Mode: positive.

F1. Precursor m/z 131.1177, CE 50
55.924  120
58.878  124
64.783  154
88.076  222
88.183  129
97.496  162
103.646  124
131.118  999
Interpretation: Composition C6H15N2O+; not identified further. A better scan would help confirm this. Elutes at 390 s.

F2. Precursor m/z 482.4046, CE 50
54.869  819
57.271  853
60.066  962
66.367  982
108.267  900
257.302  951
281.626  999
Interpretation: Best ion formula, uncertain: C25H56NO7+. A better scan would help confirm this. Much of the strong signal is not assigned to this ion. Elutes at 390 s.

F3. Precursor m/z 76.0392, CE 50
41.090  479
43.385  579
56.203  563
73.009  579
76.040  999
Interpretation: Best ion formula, uncertain: C2H6NO2+. A better scan would help confirm this. Much of the strong signal is not assigned to this ion. Elutes at 391 s.

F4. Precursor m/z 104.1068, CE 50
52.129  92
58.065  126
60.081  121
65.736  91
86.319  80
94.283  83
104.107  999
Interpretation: C5H14NO, seen as [M]+; assigned to Choline, C[N+](C)(C)CCO. Elutes at 391 s.

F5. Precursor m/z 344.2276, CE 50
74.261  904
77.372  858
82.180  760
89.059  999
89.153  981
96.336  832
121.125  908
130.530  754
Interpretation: Best ion formula, uncertain: C14H34NO8+. A better scan would help confirm this. Much of the strong signal is not assigned to this ion. Elutes at 391 s.

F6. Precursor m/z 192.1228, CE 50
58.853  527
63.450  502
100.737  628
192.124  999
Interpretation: Best ion formula, uncertain: C8H18NO4+. A better scan would help confirm this. Much of the strong signal is not assigned to this ion. Elutes at 391 s.

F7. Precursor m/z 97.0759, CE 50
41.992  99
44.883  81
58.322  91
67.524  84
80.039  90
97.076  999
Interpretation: Composition C5H9N2+; not identified further. A better scan would help confirm this. Elutes at 392 s.

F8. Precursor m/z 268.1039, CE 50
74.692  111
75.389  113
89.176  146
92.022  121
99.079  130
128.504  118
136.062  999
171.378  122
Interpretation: Composition C10H14N5O4+; not identified further. Estimated probability 0.93. Elutes at 392 s.
Fragment ions: 136.062 = C5H6N5+
Structure candidates for C10H13N5O4 [M+H]+, most likely first: 2-(hydroxymethyl)-5-(2-imino-1H-purin-9-yl)oxolane-3,4-diol, N=c1nc2c(c[nH]1)ncn2C1OC(CO)C(O)C1O: 0.15 | Adenosine, Nc1ncnc2c1ncn2C1OC(CO)C(O)C1O: 0.05 | not listed: 0.80

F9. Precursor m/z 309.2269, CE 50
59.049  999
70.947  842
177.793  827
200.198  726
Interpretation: Composition C15H33O6+; not identified further. A better scan would help confirm this. Elutes at 392 s.

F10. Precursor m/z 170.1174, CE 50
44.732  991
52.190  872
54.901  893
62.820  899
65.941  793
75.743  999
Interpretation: Best ion formula, uncertain: C9H16NO2+. A better scan would help confirm this. Much of the strong signal is not assigned to this ion. Elutes at 392 s.

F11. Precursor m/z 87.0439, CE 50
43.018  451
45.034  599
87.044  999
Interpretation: C4H7O2+; most likely C4H6O2 as [M+H]+. No structure assigned. Estimated probability 0.83. Elutes at 392 s.
Fragment ions: 87.044 = precursor | 45.034 = C2H5O+ loss of C2H2O | 43.018 = C2H3O+ loss of C2H4O
Structure candidates for C4H8O3 [M+H-H2O]+, most likely first: 3-hydroxybutyric acid, CC(O)CC(=O)O: 0.14 | not listed: 0.86

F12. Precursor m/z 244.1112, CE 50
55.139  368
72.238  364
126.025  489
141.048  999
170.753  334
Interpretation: Best ion formula, uncertain: C10H18N3O2S+. Estimated probability 0.67. Elutes at 392 s.
Fragment ions: 141.048 = C6H9N2S+ | 126.025 = C5H6N2S+•
Structure candidates for C10H17N3O2S [M+H]+, most likely first: S-methyl-ergothioneine, CSc1ncc(CC(C(=O)[O-])[N+](C)(C)C)[nH]1: 0.46 | not listed: 0.54

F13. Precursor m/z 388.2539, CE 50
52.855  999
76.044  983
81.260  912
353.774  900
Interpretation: Best ion formula, uncertain: C16H38NO9+. A better scan would help confirm this. Much of the strong signal is not assigned to this ion. Elutes at 392 s.

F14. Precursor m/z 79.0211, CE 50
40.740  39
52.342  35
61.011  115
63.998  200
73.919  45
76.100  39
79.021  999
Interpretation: Best ion formula, uncertain: C2H7OS+. Estimated probability 0.79. Elutes at 392 s.
Fragment ions: 79.021 = precursor | 61.011 = C2H5S+ loss of H2O
Structure candidates for C2H6OS [M+H]+, most likely first: Dimethyl sulfoxide, C[S+](C)[O-]: 0.14 | 2-Mercaptoethanol, OCCS: 0.03 | not listed: 0.83

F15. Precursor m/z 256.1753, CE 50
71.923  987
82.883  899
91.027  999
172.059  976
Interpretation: Best ion formula, uncertain: C10H26NO6+. Another ion of the same compound would help confirm this. Much of the strong signal is not assigned to this ion. Elutes at 392 s.

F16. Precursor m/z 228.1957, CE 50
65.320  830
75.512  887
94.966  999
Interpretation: Composition C13H26NO2+; not identified further. A better scan would help confirm this. Much of the strong signal is not assigned to this ion. The spectrum may be mixed. Elutes at 393 s.

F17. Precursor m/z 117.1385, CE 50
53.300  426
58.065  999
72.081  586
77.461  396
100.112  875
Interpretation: C6H17N2+; most likely C6H16N2 as [M+H]+. No structure assigned. Estimated probability 0.98. Elutes at 393 s.
Fragment ions: 100.112 = C6H14N+ loss of NH3 | 72.081 = C4H10N+ loss of C2H7N | 58.065 = C3H8N+ loss of C3H9N

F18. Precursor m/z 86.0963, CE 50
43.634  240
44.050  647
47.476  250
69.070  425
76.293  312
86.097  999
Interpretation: Composition C5H12N+; not identified further. May be an in-source fragment. Estimated probability 1.00. Elutes at 393 s.
Fragment ions: 86.097 = precursor | 69.070 = C5H9+ loss of NH3 | 44.050 = C2H6N+ loss of C3H6

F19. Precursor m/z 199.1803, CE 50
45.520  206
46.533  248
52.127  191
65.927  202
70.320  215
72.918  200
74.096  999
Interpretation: Best ion formula, uncertain: C11H23N2O+. Much of the strong signal is not assigned to this ion. Elutes at 393 s.

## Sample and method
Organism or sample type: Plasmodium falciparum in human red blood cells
MS platform: Thermo Orbitrap Exploris 240
Material: red blood cells
Strain: PfD7-GFP
Dose: 41 µM
Health: infected
Time: 8 h
Sample: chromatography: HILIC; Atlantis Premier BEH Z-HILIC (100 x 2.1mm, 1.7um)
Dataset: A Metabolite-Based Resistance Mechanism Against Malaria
